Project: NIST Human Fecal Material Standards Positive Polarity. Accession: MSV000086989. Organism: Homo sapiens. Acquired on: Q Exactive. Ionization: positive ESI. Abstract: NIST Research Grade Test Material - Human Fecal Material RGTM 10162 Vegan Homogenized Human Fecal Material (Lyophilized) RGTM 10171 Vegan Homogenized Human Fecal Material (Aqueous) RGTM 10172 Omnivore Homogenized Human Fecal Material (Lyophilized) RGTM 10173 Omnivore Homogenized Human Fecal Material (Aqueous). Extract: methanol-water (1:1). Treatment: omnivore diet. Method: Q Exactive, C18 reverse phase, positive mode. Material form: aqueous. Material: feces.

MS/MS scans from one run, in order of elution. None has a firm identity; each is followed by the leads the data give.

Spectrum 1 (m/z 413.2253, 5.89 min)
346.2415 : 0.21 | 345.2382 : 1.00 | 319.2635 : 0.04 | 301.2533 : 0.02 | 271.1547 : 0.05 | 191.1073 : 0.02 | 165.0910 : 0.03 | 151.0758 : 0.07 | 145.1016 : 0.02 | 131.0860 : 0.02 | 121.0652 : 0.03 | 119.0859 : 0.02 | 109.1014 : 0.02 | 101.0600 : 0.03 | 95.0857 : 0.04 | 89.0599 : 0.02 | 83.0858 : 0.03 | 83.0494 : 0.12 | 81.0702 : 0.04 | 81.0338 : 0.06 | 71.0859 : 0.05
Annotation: Low-mass fragments fit 83.0494 C5H7O+, 81.0338 C5H5O+.

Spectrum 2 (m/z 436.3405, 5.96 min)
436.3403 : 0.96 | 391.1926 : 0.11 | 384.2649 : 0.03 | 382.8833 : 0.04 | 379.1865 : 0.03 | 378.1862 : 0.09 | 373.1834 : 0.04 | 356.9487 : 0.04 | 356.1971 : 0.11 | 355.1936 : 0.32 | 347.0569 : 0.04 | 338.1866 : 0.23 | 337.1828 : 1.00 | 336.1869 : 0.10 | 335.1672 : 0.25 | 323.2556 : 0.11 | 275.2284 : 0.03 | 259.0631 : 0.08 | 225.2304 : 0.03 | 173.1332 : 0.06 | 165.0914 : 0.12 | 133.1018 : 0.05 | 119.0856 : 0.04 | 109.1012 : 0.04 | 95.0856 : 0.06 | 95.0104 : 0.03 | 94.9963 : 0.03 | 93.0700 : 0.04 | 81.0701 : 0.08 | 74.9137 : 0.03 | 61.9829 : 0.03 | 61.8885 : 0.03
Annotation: Tentative composition C24H47NNaO4+. Some main peaks are unassigned, so the spectrum may be mixed.

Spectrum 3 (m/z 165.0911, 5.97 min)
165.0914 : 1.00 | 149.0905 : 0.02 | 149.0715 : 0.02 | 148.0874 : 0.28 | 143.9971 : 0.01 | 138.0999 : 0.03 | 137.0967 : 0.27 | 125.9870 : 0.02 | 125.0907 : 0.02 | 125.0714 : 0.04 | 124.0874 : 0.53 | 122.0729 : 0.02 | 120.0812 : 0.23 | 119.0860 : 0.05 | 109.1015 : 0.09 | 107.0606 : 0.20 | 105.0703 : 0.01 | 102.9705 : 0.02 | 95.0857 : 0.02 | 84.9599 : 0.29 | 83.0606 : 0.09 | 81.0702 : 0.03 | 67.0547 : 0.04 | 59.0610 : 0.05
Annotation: Losses from the precursor: CO to 137.0967. Low-mass fragments fit 148.0874 C8H10N3+, 137.0967 C9H13O+, 125.0714 C6H9N2O+, 124.0874 C6H10N3+, 120.0812 C8H10N+, 119.0860 C9H11+, 109.1015 C8H13+, 107.0606 C6H7N2+, 81.0702 C6H9+, 67.0547 C5H7+, 59.0610 C2H7N2+.

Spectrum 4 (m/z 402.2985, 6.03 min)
402.2988 : 1.00 C23H41NNaO3+ (precursor) | 337.0180 : 0.06 | 335.2562 : 0.19 C19H36NaO3+ | 244.1670 : 0.06 C14H23NNaO+ | 198.8170 : 0.06 | 193.8792 : 0.05 | 151.0755 : 0.15 C9H11O2+ | 123.0808 : 0.06 C8H11O+ | 121.1017 : 0.06 C9H13+ | 107.0858 : 0.05 C8H11+ | 97.1013 : 0.06 C7H13+ | 95.0856 : 0.08 C7H11+ | 91.8882 : 0.15 | 90.9767 : 0.09 | 81.0702 : 0.10 C6H9+ | 62.9824 : 0.05 | 62.0691 : 0.05 | 60.0358 : 0.05
Annotation: Tentative composition C23H41NNaO3+. Another ion of the same compound would help confirm this. Confidence 0.54.

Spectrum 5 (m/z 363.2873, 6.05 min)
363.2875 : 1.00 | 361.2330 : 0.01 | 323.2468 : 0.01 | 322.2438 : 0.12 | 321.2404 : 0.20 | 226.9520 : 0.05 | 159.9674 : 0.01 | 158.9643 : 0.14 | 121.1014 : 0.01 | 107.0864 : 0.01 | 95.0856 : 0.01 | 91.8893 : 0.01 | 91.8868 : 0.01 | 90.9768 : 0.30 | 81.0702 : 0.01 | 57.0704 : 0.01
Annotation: Likely formula C21H40O3 ([M+Na]+, ion C21H40NaO3+).

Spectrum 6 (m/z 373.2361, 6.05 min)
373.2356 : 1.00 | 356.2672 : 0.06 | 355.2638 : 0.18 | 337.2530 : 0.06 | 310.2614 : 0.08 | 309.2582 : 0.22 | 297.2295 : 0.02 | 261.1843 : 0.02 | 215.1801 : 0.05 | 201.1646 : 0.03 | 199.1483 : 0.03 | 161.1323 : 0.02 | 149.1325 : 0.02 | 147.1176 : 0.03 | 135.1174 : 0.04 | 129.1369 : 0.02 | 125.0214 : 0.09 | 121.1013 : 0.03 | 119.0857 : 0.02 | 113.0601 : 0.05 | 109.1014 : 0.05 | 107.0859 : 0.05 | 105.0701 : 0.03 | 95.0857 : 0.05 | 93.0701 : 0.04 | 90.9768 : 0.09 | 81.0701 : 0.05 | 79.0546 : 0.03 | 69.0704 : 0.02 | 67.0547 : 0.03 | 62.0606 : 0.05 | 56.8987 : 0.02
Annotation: Tentative composition C21H34NaO4+. This scan alone may not settle the call.

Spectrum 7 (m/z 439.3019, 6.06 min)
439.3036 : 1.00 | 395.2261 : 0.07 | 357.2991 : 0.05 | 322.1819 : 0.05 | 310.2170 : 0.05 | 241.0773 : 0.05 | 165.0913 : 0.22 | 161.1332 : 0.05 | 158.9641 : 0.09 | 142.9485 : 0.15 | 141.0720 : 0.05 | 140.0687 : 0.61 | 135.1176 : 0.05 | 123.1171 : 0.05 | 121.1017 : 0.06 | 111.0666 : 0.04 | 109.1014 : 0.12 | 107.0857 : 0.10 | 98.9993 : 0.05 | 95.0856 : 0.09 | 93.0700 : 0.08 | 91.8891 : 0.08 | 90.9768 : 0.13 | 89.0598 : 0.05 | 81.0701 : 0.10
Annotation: Low-mass fragments fit 161.1332 C12H17+, 135.1176 C10H15+, 123.1171 C9H15+, 121.1017 C9H13+, 111.0666 C4H7N4+, 109.1014 C8H13+, 107.0857 C8H11+, 95.0856 C7H11+, 93.0700 C7H9+, 89.0598 C4H9O2+, 81.0701 C6H9+.

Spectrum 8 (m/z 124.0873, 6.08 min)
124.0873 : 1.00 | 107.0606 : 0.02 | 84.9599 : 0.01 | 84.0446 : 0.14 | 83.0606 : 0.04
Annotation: Tentative composition C6H10N3+.

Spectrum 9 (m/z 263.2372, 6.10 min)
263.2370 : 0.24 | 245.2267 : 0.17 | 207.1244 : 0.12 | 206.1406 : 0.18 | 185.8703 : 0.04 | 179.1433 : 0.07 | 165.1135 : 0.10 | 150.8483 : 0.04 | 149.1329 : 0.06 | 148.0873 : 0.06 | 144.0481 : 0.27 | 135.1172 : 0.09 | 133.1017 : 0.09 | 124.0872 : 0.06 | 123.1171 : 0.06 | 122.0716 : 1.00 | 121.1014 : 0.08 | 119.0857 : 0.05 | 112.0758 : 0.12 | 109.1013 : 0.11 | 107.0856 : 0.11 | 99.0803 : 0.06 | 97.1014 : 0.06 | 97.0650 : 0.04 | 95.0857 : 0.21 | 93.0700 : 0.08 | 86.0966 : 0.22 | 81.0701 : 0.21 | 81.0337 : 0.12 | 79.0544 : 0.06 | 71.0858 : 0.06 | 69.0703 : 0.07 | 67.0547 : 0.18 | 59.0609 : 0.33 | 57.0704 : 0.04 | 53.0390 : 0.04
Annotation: Losses from the precursor: H2O to 245.2267. Low-mass fragments fit 149.1329 C11H17+, 135.1172 C10H15+, 133.1017 C10H13+, 123.1171 C9H15+, 121.1014 C9H13+, 109.1013 C8H13+, 107.0856 C8H11+, 99.0803 C6H11O+, 97.1014 C7H13+, 95.0857 C7H11+, 93.0700 C7H9+, 81.0701 C6H9+, 81.0337 C5H5O+, 79.0544 C6H7+, 71.0858 C5H11+, 69.0703 C5H9+, 67.0547 C5H7+, 59.0609 C2H7N2+.

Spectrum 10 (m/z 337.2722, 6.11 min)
337.2717 : 1.00 C19H38NaO3+ (precursor) | 310.3207 : 0.03 | 296.1511 : 0.14 | 269.3025 : 0.02 | 268.3002 : 0.45 | 254.2853 : 0.03 | 219.2111 : 0.04 C16H27+ | 200.9529 : 0.05 | 161.1326 : 0.03 C12H17+ | 147.1171 : 0.03 C11H15+ | 135.1172 : 0.09 C10H15+ | 133.1016 : 0.03 C10H13+ | 131.0859 : 0.03 | 121.1015 : 0.07 C9H13+ | 119.0860 : 0.02 C9H11+ | 113.0599 : 0.13 C6H9O2+ | 109.1014 : 0.07 C8H13+ | 107.0856 : 0.06 C8H11+ | 105.0699 : 0.03 C8H9+ | 95.0856 : 0.07 C7H11+ | 95.0493 : 0.04 C6H7O+ | 93.0700 : 0.05 C7H9+ | 91.8874 : 0.04 | 89.0599 : 0.02 | 87.0442 : 0.02 C4H7O2+ | 85.1015 : 0.03 C6H13+ | 85.0285 : 0.10 C4H5O2+ | 83.0857 : 0.03 C6H11+ | 81.0701 : 0.09 C6H9+ | 79.0545 : 0.03 C6H7+ | 71.0860 : 0.03 C5H11+ | 69.0702 : 0.05 C5H9+ | 67.0546 : 0.10 C5H7+ | 64.9778 : 0.13 | 61.0290 : 0.02 C2H5O2+ | 57.0704 : 0.03 C4H9+
Annotation: Tentative composition C19H38NaO3+. Confidence 0.74.

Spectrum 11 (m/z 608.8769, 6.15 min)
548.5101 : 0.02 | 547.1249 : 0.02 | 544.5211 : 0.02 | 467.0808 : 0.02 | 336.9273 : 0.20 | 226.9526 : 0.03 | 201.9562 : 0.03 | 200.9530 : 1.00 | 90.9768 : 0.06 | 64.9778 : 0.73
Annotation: Likely inorganic or metal-containing ion. Confidence 0.80.

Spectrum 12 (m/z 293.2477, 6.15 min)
293.2475 : 0.06 C19H33O2+ (precursor) | 261.2214 : 0.03 | 243.2106 : 0.04 C18H27+ | 226.9519 : 0.09 | 173.1332 : 0.05 | 163.1485 : 0.03 | 161.1327 : 0.03 | 159.1170 : 0.03 | 158.9643 : 0.43 | 157.0499 : 0.03 | 151.1485 : 0.02 | 149.1329 : 0.02 | 147.1173 : 0.03 | 145.1018 : 0.02 | 137.1330 : 0.06 C10H17+ | 135.1173 : 0.07 C10H15+ | 133.1017 : 0.05 C10H13+ | 131.0859 : 0.04 C10H11+ | 123.1171 : 0.13 C9H15+ | 123.0808 : 0.02 | 121.1015 : 0.08 C9H13+ | 119.0860 : 0.02 | 109.1015 : 0.19 C8H13+ | 107.0858 : 0.05 C8H11+ | 96.0890 : 0.03 | 95.0857 : 0.42 C7H11+ | 93.0700 : 0.05 C7H9+ | 90.9768 : 1.00 | 83.0858 : 0.04 | 81.0701 : 0.48 C6H9+ | 71.0859 : 0.02 | 69.0703 : 0.06 C5H9+ | 68.0580 : 0.02 | 67.0547 : 0.29 C5H7+ | 57.0704 : 0.02 | 55.0548 : 0.03
Annotation: Ion formula C19H33O2+; adduct and structure open. Confidence 1.00.

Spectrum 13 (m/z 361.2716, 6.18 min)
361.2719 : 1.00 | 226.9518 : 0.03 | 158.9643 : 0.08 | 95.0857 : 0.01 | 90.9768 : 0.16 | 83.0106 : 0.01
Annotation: Ion formula C21H38NaO3+; adduct and structure open. Another ion of the same compound would help confirm this.

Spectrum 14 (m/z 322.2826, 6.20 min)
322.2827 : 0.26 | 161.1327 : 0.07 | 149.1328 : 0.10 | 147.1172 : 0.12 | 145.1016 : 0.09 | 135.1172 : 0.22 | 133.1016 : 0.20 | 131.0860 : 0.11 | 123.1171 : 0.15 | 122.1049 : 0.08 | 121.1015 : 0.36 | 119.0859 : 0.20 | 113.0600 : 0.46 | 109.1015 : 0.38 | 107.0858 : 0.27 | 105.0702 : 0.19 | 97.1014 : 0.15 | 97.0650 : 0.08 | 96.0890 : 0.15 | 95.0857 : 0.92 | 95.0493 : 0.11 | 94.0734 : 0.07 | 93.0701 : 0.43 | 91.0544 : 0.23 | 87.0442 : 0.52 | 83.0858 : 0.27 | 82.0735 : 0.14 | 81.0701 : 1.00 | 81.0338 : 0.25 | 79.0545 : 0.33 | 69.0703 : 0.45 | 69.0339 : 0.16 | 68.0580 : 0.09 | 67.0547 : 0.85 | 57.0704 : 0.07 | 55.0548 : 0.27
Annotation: Tentative composition C21H37O2+. What was isolated is the M+1 isotope of that ion. Confidence 0.89.

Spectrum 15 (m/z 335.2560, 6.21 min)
335.2561 : 1.00 C19H36NaO3+ (precursor) | 306.9037 : 0.02 | 300.7111 : 0.02 | 285.7800 : 0.01 | 259.2428 : 0.03 C19H31+ | 258.1362 : 0.01 | 226.9518 : 0.03 | 218.2495 : 0.02 | 204.7714 : 0.01 | 200.9533 : 0.02 | 182.9625 : 0.01 | 158.9643 : 0.06 | 145.1017 : 0.02 C11H13+ | 135.1172 : 0.03 C10H15+ | 123.1169 : 0.02 C9H15+ | 121.1016 : 0.04 C9H13+ | 113.0599 : 0.03 C6H9O2+ | 109.1015 : 0.01 C8H13+ | 107.0857 : 0.02 C8H11+ | 105.0699 : 0.02 C8H9+ | 95.0856 : 0.05 C7H11+ | 93.0701 : 0.02 C7H9+ | 91.8878 : 0.02 | 90.9768 : 0.07 | 87.0444 : 0.01 C4H7O2+ | 85.0286 : 0.01 C4H5O2+ | 83.0106 : 0.04 C2H4NaO2+ | 81.0701 : 0.06 C6H9+ | 79.0546 : 0.02 C6H7+ | 77.9572 : 0.01 | 69.0703 : 0.01 C5H9+ | 67.0547 : 0.04 C5H7+ | 64.9779 : 0.16 | 57.0704 : 0.01 C4H9+ | 56.0786 : 0.01
Annotation: Tentative composition C19H36NaO3+. Confidence 0.68.
